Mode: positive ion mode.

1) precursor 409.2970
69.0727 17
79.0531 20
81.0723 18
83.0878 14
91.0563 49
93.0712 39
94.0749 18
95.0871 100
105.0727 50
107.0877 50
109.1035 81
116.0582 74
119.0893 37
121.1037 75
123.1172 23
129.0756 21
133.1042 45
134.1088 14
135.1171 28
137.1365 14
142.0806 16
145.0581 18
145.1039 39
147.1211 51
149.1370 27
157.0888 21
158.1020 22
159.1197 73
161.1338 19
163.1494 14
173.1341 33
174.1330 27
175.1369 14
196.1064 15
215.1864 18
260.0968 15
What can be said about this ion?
Low-mass fragments fit 173.1341 C13H17+, 163.1494 C12H19+, 161.1338 C12H17+, 135.1171 C10H15+, 123.1172 C9H15+, 93.0712 C7H9+. Formula: undetermined. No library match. RT 713 s.

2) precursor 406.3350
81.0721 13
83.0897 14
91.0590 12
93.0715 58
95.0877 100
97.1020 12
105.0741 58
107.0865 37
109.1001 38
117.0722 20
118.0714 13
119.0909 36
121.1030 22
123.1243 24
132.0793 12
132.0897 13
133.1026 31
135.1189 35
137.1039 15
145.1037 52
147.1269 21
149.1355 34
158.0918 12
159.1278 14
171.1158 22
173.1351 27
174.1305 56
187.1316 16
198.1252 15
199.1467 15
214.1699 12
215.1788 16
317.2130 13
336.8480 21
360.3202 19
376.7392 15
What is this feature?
Composition C25H44NO3+; not identified further. Much of the strong signal is not assigned to this ion. RT 720 s.

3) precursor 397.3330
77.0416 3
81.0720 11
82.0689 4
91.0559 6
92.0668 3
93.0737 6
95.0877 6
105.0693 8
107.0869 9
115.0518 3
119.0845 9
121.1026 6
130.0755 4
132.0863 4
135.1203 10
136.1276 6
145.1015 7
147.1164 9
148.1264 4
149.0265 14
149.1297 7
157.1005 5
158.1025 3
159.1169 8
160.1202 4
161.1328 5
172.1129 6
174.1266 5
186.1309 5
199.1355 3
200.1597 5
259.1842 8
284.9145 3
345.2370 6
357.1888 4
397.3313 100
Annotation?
Low-mass fragments fit 172.1129 C12H14N+, 149.1297 C6H17N2O2+, 145.1015 C11H13+, 121.1026 C9H13+, 107.0869 C8H11+. Formula: undetermined. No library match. RT 725 s.

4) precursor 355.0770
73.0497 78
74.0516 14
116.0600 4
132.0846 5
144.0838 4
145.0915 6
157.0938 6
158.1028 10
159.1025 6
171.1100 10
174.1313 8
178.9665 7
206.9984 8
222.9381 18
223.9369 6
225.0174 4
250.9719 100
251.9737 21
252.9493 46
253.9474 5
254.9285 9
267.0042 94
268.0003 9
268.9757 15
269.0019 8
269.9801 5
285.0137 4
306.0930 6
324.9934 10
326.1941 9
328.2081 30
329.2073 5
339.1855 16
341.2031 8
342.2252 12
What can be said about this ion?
Likely inorganic or metal-containing ion. This scan alone may not settle the call. RT 732 s.

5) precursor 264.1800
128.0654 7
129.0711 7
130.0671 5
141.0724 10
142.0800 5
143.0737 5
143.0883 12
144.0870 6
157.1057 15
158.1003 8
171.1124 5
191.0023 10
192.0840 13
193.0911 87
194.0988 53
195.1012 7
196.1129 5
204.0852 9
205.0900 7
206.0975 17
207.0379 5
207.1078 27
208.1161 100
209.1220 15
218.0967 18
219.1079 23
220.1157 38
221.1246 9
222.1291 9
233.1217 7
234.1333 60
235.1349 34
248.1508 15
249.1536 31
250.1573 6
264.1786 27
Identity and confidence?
Precursor loses C4H8 to 208.1161. Formula: undetermined. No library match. RT 739 s.

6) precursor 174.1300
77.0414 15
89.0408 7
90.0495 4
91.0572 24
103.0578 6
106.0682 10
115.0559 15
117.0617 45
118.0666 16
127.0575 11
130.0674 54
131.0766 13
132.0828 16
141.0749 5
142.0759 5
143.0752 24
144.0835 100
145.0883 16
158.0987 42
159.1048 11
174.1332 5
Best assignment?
Precursor loses C3H6 to 132.0828, C3H9N to 115.0559. Formula: undetermined. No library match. RT 755 s.

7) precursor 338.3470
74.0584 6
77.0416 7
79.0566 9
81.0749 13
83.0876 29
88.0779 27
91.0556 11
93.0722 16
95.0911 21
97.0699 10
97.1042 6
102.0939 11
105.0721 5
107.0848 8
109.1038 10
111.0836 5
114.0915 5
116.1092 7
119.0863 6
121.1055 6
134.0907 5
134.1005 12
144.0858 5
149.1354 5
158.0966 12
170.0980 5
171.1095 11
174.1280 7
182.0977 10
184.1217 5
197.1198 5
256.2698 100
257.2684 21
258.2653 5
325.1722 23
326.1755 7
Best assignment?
Low-mass fragments fit 119.0863 C9H11+, 91.0556 C7H7+. Formula: undetermined. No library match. RT 757 s.

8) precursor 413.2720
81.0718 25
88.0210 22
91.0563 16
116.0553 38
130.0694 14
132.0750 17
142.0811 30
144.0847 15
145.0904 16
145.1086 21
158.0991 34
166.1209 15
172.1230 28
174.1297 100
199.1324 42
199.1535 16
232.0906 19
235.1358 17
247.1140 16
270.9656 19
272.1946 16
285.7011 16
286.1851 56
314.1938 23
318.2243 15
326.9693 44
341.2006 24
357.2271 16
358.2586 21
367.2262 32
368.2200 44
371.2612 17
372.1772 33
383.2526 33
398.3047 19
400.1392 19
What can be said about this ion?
Precursor loses C2H2O to 371.2612. Low-mass fragments fit 174.1297 C12H16N+, 145.1086 C5H13N4O+. Formula: undetermined. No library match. RT 759 s.

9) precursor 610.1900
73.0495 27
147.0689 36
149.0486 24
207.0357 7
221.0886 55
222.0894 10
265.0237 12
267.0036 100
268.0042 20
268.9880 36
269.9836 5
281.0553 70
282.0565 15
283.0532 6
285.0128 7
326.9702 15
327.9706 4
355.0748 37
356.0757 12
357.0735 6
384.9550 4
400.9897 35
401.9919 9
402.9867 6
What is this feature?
Likely siloxane background ion. RT 775 s.

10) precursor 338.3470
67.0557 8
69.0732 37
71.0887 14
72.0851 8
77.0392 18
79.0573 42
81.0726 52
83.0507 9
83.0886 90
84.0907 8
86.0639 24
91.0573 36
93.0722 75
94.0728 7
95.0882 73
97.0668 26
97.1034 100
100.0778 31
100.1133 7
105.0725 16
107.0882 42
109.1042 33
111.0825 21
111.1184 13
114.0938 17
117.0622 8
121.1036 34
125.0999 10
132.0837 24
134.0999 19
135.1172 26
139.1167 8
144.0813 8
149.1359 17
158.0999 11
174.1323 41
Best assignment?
Low-mass fragments fit 135.1172 C10H15+, 100.1133 C6H14N+, 77.0392 C6H5+. Formula: undetermined. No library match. RT 786 s.

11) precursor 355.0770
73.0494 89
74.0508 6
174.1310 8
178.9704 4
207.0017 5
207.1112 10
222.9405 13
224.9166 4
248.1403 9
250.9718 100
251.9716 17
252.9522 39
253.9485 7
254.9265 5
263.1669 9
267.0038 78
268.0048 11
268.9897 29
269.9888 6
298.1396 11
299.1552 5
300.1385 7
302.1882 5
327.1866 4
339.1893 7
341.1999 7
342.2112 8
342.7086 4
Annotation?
Likely inorganic or metal-containing ion. RT 790 s.

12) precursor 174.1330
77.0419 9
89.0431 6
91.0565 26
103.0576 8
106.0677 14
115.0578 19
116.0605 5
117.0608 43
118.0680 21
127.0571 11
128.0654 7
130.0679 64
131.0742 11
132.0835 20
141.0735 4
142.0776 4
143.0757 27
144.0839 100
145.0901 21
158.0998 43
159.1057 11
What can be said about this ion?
Ion formula probably C9H20NS+. This spectrum alone may not be enough to confirm it. RT 792 s.

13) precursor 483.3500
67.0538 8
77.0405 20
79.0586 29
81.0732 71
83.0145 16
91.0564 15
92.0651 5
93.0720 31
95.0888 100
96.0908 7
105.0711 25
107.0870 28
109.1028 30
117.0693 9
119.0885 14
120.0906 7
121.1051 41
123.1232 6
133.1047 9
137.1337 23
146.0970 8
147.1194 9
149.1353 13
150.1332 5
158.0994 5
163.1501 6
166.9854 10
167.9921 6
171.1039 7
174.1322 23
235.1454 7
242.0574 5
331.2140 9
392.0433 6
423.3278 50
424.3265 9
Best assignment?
Ion formula probably C31H47O4+. This scan alone may not settle the call. Much of the strong signal is not assigned to this ion. RT 794 s.

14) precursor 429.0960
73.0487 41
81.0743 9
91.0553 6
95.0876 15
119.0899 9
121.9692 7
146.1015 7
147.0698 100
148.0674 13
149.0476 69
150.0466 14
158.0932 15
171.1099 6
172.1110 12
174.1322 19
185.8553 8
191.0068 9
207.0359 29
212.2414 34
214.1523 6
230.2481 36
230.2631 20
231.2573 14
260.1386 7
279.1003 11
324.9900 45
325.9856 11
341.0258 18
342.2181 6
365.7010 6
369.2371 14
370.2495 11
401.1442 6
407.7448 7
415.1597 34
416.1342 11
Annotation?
Low-mass fragments fit 158.0932 C6H12N3O2+, 91.0553 C7H7+. Formula: undetermined. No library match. RT 803 s.

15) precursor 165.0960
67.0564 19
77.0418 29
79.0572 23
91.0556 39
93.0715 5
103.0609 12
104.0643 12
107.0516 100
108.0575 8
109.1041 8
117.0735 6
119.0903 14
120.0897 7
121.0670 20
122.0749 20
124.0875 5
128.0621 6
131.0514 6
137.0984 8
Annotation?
Precursor loses CH2O2 to 119.0903. Formula: undetermined. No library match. RT 823 s.

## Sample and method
Species: Bacillus velezensis and Burkholderia glumae
MS platform: Xevo G2 Q-Tof
Study design: Bacillus velezensis was grown alone and in co-culture with the pathogens Burkholderia glumae, Gaeumannomyces graminis and Rhizoctonia solani on LB or PDA. Extracts from monocultures, co-culture zones and interaction zones were compared with medium blanks to study metabolites produced during antagonism.
Preparation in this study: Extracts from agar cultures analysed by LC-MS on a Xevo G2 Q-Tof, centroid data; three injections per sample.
Sample: setting: co-culture zone, pathogen side; treatment: co-culture with B. glumae
Project: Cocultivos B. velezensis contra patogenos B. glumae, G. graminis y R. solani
